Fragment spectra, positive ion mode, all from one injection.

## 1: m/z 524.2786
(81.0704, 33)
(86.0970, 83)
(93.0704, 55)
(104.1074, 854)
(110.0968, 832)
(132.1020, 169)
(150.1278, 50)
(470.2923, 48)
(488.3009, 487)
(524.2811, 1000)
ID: Low-mass fragments fit 150.1278 C10H16N+, 132.1020 C6H14NO2+, 110.0968 C7H12N+, 104.1074 C5H14NO+, 93.0704 C7H9+, 86.0970 C5H12N+. RT 443 s.

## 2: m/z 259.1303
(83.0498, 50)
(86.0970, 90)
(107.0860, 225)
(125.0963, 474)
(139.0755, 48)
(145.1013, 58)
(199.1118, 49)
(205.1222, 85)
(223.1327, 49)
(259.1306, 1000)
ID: Low-mass fragments fit 145.1013 C11H13+, 125.0963 C8H13O+, 107.0860 C8H11+, 86.0970 C5H12N+, 83.0498 C5H7O+. RT 464 s.

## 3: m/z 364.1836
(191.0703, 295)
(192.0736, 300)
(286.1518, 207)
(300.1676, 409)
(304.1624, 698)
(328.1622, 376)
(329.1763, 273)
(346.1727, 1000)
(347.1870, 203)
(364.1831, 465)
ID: Composition C20H27O6+; not identified further. What was isolated is the M+1 isotope of that ion. RT 432 s.

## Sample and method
Organism listed for the study: Lingulodinium
Instrument: Q Exactive
Study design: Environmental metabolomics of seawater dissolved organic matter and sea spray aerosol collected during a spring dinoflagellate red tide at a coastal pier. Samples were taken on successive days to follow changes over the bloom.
This injection: material: seawater dissolved organic matter (PPL extracted); setting: coastal pier, red tide bloom; method: positive mode
Data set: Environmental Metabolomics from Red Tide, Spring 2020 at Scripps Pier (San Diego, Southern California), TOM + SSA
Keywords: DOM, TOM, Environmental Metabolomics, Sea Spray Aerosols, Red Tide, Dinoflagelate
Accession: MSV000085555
